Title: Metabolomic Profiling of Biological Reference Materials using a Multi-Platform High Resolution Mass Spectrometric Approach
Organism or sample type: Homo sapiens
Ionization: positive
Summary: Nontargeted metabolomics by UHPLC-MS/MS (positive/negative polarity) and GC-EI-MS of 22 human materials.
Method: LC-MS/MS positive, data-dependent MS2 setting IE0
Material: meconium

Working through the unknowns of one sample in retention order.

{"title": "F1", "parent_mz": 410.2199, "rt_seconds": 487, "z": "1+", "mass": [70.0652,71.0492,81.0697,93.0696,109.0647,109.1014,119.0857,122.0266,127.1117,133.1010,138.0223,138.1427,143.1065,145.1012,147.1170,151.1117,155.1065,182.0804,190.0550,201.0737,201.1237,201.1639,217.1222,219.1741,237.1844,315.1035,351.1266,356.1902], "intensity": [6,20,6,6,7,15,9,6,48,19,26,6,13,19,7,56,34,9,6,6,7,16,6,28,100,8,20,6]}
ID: Fragments with one fitting formula: 155.1065 C9H15O2+, 151.1117 C10H15O+, 147.1170 C11H15+, 145.1012 C11H13+, 143.1065 C8H15O2+, 133.1010 C10H13+, 127.1117 C8H15O+, 119.0857 C9H11+, 109.1014 C8H13+, 109.0647 C7H9O+, 93.0696 C7H9+, 81.0697 C6H9+, 71.0492 C4H7O+, 70.0652 C4H8N+. Tentative formulas, best first: C18H36NO7S+ (score 0.35, explains 89%).

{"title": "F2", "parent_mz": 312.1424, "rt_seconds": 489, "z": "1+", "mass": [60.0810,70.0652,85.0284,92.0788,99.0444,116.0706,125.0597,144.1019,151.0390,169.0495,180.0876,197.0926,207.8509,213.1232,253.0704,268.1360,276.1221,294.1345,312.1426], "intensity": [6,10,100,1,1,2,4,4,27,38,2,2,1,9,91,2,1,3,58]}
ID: Ion formula probably C15H22NO6+. Estimated probability 0.71.
Annotated peaks: 312.1426 C15H22NO6+ precursor; 253.0704 C12H13O6+ (C3H9N lost); 169.0495 C8H9O4+ (C7H13NO2 lost); 151.0390 C8H7O3+ (C7H15NO3 lost); 144.1019 C7H14NO2+ (C8H8O4 lost); 85.0284 C4H5O2+; 70.0652 C4H8N+; 60.0810 C3H10N+

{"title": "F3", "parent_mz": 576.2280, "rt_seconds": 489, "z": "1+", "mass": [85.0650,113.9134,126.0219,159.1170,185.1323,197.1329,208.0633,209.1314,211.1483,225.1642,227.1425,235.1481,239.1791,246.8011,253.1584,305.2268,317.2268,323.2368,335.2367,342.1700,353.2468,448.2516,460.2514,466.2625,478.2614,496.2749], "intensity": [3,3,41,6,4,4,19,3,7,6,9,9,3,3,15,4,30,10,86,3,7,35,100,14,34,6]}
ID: Ion formula probably C26H42NO9S2+. Estimated probability 0.50.
Annotated peaks: 478.2614 C26H40NO5S+ (H2O4S lost); 466.2625 C25H40NO5S+ (CH2O4S lost); 448.2516 C25H38NO4S+ (CH4O5S lost); 353.2468 C24H33O2+; 335.2367 C24H31O+; 323.2368 C23H31O+; 317.2268 C24H29+; 305.2268 C23H29+; 253.1584 C18H21O+; 235.1481 C18H19+; 227.1425 C16H19O+; 225.1642 C17H21+; 211.1483 C16H19+; 208.0633 C7H14NO4S+; 197.1329 C15H17+; 159.1170 C12H15+; 126.0219 C2H8NO3S+

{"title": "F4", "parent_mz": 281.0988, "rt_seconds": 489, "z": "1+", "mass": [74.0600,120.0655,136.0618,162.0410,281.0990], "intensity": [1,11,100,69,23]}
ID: Tentatively 3-hydroxy-2-(7H-purin-6-ylcarbamoylamino)butanoic acid, CC(O)C(NC(=O)Nc1ncnc2nc[nH]c12)C(=O)O (C10H12N6O4, [M+H]+). Estimated probability 0.66.
Annotated peaks: 281.0990 C10H13N6O4+ precursor; 162.0410 C6H4N5O+ (C4H9NO3 lost); 136.0618 C5H6N5+ (C5H7NO4 lost); 120.0655 C4H10NO3+ (C6H3N5O lost)
Ranked candidates for C10H12N6O4 [M+H]+: 3-hydroxy-2-(7H-purin-6-ylcarbamoylamino)butanoic acid, CC(O)C(NC(=O)Nc1ncnc2nc[nH]c12)C(=O)O, p=0.66; not listed, p=0.34

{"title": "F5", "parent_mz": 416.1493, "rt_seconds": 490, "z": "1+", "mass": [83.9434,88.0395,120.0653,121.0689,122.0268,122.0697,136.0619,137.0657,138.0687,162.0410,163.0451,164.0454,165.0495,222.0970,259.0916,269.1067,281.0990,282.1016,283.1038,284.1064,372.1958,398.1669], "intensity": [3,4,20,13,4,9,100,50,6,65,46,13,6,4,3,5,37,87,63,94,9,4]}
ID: Neutral losses: C5H8O4 to 284.1064. Fragments with one fitting formula: 162.0410 C6H4N5O+, 136.0619 C5H6N5+, 120.0653 C4H10NO3+.

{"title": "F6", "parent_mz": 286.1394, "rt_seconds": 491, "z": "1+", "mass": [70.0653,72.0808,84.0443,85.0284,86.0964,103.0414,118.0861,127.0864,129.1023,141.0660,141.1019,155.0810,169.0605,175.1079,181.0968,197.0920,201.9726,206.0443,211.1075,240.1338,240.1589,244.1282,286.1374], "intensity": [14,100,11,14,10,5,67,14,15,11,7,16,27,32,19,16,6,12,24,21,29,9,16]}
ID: Likely formula C12H19N3O5 ([M+H]+, ion C12H20N3O5+). Class: Carboxylic acids and derivatives. Estimated probability 0.88.
Annotated peaks: 286.1374 C12H20N3O5+ precursor; 244.1282 C10H18N3O4+ (C2H2O lost); 240.1338 C11H18N3O3+ (CH2O2 lost); 211.1075 C10H15N2O3+ (C2H5NO2 lost); 197.0920 C9H13N2O3+ (C3H7NO2 lost); 181.0968 C9H13N2O2+ (C3H7NO3 lost); 175.1079 C7H15N2O3+ (C5H5NO2 lost); 169.0605 C7H9N2O3+ (C5H11NO2 lost); 155.0810 C7H11N2O2+ (C5H9NO3 lost); 141.1019 C7H13N2O+ (C5H7NO4 lost); 141.0660 C6H9N2O2+ (C6H11NO3 lost); 129.1023 C6H13N2O+ (C6H7NO4 lost); 127.0864 C6H11N2O+ (C6H9NO4 lost); 118.0861 C5H12NO2+ (C7H8N2O3 lost); 86.0964 C5H12N+; 85.0284 C4H5O2+; 84.0443 C4H6NO+; 72.0808 C4H10N+; 70.0653 C4H8N+
Ranked candidates: CC(C)C(NC(=O)CNC(=O)C1CCC(=O)N1)C(=O)O as [M+H]+ (in silico), p=0.19; Glu-Gly-Val, CC(C)C(NC(=O)CNC(=O)C(N)CCC(=O)O)C(=O)O as [M+H-H2O]+, p=0.05; not listed, p=0.76

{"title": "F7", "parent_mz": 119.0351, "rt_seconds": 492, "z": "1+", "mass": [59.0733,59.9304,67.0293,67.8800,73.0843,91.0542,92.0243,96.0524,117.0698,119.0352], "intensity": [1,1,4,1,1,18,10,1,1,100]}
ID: Composition C5H3N4+; not identified further. Another ion of the same compound would help confirm this.

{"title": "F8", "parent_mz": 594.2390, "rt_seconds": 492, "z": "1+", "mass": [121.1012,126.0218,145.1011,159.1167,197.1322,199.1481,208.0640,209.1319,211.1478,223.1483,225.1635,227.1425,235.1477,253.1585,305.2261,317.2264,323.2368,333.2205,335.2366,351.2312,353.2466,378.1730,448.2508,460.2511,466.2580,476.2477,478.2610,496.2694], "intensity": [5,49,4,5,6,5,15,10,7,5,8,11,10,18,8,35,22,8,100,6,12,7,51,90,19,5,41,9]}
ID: Likely formula C26H43NO10S2 ([M+H]+, ion C26H44NO10S2+). Estimated probability 0.78.
Annotated peaks: 448.2508 C25H38NO4S+ (CH6O6S lost); 378.1730 C20H28NO4S+; 353.2466 C24H33O2+; 351.2312 C24H31O2+; 335.2366 C24H31O+; 333.2205 C24H29O+; 323.2368 C23H31O+; 317.2264 C24H29+; 305.2261 C23H29+; 253.1585 C18H21O+; 235.1477 C18H19+; 227.1425 C16H19O+; 225.1635 C17H21+; 223.1483 C17H19+; 211.1478 C16H19+; 209.1319 C16H17+; 208.0640 C7H14NO4S+; 199.1481 C15H19+; 197.1322 C15H17+; 159.1167 C12H15+; 145.1011 C11H13+; 126.0218 C2H8NO3S+; 121.1012 C9H13+

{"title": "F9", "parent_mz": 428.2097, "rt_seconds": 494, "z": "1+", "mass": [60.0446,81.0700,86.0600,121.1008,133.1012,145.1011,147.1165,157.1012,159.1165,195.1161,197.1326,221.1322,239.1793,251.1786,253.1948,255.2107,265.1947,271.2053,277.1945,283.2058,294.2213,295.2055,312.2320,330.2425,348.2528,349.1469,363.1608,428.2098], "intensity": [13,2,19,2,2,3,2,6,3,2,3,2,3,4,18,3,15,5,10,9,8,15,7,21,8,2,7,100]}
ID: Neutral losses: SO3 to 348.2528. Fragments with one fitting formula: 159.1165 C12H15+, 157.1012 C12H13+, 147.1165 C11H15+, 145.1011 C11H13+, 133.1012 C10H13+, 121.1008 C9H13+, 86.0600 C4H8NO+, 81.0700 C6H9+, 60.0446 C2H6NO+.

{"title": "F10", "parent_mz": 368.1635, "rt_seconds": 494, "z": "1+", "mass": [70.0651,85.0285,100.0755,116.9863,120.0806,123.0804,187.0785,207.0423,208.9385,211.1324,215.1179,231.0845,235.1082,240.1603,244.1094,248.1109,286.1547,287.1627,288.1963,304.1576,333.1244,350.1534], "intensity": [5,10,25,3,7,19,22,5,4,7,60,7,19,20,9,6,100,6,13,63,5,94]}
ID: Neutral losses: H2O to 350.1534. Tentative formulas, best first: C17H26N3O4S+ (score 0.81, explains 91%). The first would be C17H25N3O4S as [M+H]+. If C17H26N3O4S+: peaks explained: 350.1534 C17H24N3O3S+, 286.1547 C16H20N3O2+, 248.1109 C14H18NOS+, 240.1603 C13H22NO3+, 235.1082 C12H15N2O3+, 231.0845 C14H15OS+, 215.1179 C13H15N2O+, 211.1324 C12H19O3+, 207.0423 C6H11N2O4S+, 187.0785 C9H15O2S+, 123.0804 C8H11O+, 120.0806 C8H10N+, 100.0755 C5H10NO+, 85.0285 C4H5O2+, 70.0651 C4H8N+.

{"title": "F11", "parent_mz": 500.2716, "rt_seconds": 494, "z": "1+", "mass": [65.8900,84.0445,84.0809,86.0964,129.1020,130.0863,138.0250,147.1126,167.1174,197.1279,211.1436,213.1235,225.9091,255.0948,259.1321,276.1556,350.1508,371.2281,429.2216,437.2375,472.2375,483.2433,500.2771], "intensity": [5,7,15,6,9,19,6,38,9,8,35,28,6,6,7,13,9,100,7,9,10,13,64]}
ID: Neutral losses: C5H7NO3 to 371.2281. Fragments with one fitting formula: 147.1126 C6H15N2O2+, 130.0863 C6H12NO2+, 129.1020 C6H13N2O+, 86.0964 C5H12N+, 84.0809 C5H10N+, 84.0445 C4H6NO+. Tentative formulas, best first: C22H38N5O8+ (score 0.18, explains 85%).

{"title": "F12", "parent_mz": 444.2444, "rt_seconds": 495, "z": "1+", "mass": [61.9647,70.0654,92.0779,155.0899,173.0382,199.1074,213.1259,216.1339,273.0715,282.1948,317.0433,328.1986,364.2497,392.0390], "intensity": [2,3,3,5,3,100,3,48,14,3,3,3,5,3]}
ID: Unassigned.

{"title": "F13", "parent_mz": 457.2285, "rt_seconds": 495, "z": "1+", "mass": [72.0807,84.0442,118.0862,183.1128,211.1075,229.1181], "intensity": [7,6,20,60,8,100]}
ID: Ion formula probably C20H33N4O8+. Estimated probability 0.79.
Annotated peaks: 229.1181 C10H17N2O4+; 211.1075 C10H15N2O3+; 183.1128 C9H15N2O2+; 118.0862 C5H12NO2+; 84.0442 C4H6NO+; 72.0807 C4H10N+

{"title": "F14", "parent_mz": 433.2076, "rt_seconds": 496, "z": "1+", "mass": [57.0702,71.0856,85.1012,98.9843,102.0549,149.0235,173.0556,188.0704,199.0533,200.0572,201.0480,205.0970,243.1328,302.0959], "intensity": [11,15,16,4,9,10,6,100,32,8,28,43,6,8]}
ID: Fragments with one fitting formula: 173.0556 C6H9N2O4+, 102.0549 C4H8NO2+, 85.1012 C6H13+, 71.0856 C5H11+, 57.0702 C4H9+.

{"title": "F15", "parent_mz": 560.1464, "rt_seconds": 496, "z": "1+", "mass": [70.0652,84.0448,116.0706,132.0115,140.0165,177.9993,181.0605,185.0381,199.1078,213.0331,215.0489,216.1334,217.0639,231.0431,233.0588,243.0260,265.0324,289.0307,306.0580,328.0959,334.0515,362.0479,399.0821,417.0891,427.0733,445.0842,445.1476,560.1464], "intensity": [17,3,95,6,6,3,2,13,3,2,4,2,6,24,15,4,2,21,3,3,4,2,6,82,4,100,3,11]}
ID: Fragments with one fitting formula: 116.0706 C5H10NO2+, 70.0652 C4H8N+.

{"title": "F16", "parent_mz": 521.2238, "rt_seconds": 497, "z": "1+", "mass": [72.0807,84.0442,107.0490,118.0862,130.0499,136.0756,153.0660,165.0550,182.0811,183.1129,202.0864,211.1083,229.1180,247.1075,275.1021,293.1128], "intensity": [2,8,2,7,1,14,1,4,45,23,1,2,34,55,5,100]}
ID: Ion formula probably C24H33N4O9+. Estimated probability 0.55.
Annotated peaks: 293.1128 C14H17N2O5+; 275.1021 C14H15N2O4+; 247.1075 C13H15N2O3+; 229.1180 C10H17N2O4+; 183.1129 C9H15N2O2+; 182.0811 C9H12NO3+; 136.0756 C8H10NO+; 118.0862 C5H12NO2+; 84.0442 C4H6NO+

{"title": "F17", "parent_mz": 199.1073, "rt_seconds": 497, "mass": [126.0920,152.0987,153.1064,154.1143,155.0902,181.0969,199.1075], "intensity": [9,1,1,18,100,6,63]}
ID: Ion formula probably C9H15N2O3+. Another ion of the same compound would help confirm this. Much of the strong signal is not assigned to this ion.

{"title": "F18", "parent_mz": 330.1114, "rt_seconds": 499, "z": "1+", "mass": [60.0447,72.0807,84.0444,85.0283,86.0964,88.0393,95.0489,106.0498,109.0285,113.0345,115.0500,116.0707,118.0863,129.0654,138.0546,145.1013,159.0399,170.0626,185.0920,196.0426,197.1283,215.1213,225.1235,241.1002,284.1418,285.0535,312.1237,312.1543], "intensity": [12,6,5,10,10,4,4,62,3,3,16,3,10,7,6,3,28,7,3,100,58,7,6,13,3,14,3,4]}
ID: Likely formula C13H19N3O5S ([M+H]+, ion C13H20N3O5S+). Estimated probability 0.77.
Annotated peaks: 285.0535 C11H13N2O5S+ (C2H7N lost); 241.1002 C11H17N2O2S+ (C2H3NO3 lost); 225.1235 C11H17N2O3+ (C2H3NO2S lost); 215.1213 C10H19N2OS+ (C3HNO4 lost); 197.1283 C10H17N2O2+ (C3H3NO3S lost); 196.0426 C9H10NO2S+ (C4H10N2O3 lost); 170.0626 C8H12NOS+ (C5H8N2O4 lost); 159.0399 C5H7N2O4+ (C8H13NOS lost); 138.0546 C7H8NO2+ (C6H12N2O3S lost); 129.0654 C5H9N2O2+; 118.0863 C5H12NO2+; 115.0500 C4H7N2O2+; 106.0498 C3H8NO3+; 95.0489 C6H7O+; 88.0393 C3H6NO2+; 86.0964 C5H12N+; 85.0283 C4H5O2+; 84.0444 C4H6NO+; 72.0807 C4H10N+; 60.0447 C2H6NO+

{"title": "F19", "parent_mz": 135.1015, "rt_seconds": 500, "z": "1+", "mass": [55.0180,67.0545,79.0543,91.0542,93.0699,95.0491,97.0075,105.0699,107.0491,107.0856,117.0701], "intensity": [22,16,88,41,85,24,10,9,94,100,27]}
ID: Composition C6H15O3+; not identified further.
